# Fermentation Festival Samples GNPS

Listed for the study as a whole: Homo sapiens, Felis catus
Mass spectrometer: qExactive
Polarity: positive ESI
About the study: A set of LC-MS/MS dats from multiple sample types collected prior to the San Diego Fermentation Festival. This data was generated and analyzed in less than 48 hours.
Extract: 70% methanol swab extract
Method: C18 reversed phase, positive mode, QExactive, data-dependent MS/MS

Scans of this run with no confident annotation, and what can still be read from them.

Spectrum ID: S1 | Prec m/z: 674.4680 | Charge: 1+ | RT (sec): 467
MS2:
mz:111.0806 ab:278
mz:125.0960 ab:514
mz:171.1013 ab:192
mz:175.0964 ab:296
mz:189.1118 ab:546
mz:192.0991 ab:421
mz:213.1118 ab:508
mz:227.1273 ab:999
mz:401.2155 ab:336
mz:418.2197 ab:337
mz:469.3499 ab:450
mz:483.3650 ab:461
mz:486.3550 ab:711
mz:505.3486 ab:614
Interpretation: Small ions: 171.1013 C9H15O3+, 125.0960 C8H13O+, 111.0806 C7H11O+. No formula scored well. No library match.

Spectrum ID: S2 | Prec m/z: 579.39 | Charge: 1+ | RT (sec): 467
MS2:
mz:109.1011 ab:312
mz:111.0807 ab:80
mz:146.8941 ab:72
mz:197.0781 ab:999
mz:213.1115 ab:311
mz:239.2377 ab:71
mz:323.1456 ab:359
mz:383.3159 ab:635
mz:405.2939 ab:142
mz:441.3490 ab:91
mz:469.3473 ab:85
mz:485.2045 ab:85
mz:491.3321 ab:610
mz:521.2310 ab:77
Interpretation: Small ions: 111.0807 C7H11O+, 109.1011 C8H13+. No formula scored well. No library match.

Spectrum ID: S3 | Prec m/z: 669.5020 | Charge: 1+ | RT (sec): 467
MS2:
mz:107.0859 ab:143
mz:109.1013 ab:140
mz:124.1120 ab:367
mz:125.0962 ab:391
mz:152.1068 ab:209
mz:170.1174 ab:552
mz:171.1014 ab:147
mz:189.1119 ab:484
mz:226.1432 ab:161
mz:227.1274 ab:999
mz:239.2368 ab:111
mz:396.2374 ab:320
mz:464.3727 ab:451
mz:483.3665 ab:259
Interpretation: Small ions: 171.1014 C9H15O3+, 170.1174 C9H16NO2+, 152.1068 C9H14NO+, 125.0962 C8H13O+, 124.1120 C8H14N+, 109.1013 C8H13+, 107.0859 C8H11+. No formula scored well. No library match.

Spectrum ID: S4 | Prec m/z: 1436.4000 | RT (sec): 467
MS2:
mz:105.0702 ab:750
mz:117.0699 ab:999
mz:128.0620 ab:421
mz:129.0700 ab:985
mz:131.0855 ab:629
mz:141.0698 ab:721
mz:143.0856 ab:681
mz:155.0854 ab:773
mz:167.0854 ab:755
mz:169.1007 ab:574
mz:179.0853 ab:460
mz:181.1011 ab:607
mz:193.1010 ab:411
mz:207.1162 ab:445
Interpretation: Small ions: 169.1007 C13H13+, 155.0854 C12H11+, 143.0856 C11H11+, 141.0698 C11H9+, 131.0855 C10H11+, 129.0700 C10H9+, 117.0699 C9H9+, 105.0702 C8H9+. No formula scored well. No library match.

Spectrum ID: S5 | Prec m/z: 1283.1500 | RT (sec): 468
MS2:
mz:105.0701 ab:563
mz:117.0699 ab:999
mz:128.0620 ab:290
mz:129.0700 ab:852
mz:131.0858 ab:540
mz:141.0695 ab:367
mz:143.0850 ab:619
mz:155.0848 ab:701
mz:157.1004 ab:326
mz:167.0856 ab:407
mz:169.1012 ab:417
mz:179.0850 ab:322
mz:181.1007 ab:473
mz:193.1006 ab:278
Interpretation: Small ions: 169.1012 C13H13+, 157.1004 C12H13+, 155.0848 C12H11+, 143.0850 C11H11+, 141.0695 C11H9+, 131.0858 C10H11+, 129.0700 C10H9+, 117.0699 C9H9+, 105.0701 C8H9+. No formula scored well. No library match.

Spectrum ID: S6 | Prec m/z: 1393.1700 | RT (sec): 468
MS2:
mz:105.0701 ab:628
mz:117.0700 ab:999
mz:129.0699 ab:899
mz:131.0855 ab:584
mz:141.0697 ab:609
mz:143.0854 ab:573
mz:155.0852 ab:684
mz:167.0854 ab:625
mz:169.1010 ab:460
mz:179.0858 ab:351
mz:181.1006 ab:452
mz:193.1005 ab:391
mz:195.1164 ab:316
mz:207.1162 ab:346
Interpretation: Small ions: 169.1010 C13H13+, 155.0852 C12H11+, 143.0854 C11H11+, 141.0697 C11H9+, 131.0855 C10H11+, 129.0699 C10H9+, 117.0700 C9H9+, 105.0701 C8H9+. No formula scored well. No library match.

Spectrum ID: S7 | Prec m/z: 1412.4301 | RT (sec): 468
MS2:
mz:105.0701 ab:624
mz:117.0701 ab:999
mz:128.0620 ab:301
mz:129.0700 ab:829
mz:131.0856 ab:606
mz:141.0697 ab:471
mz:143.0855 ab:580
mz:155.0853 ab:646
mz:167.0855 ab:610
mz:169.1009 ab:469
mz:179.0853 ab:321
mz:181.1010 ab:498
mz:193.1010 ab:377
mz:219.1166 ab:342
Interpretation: Small ions: 169.1009 C13H13+, 155.0853 C12H11+, 143.0855 C11H11+, 141.0697 C11H9+, 131.0856 C10H11+, 129.0700 C10H9+, 117.0701 C9H9+, 105.0701 C8H9+. No formula scored well. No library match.

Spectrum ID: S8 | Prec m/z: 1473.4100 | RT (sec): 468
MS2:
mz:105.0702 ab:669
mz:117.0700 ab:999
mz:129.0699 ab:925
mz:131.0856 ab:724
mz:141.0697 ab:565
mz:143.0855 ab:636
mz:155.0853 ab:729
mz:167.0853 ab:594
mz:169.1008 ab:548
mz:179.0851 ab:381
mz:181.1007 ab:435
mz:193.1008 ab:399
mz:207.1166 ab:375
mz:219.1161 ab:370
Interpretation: Small ions: 169.1008 C13H13+, 155.0853 C12H11+, 143.0855 C11H11+, 141.0697 C11H9+, 131.0856 C10H11+, 129.0699 C10H9+, 117.0700 C9H9+, 105.0702 C8H9+. No formula scored well. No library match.
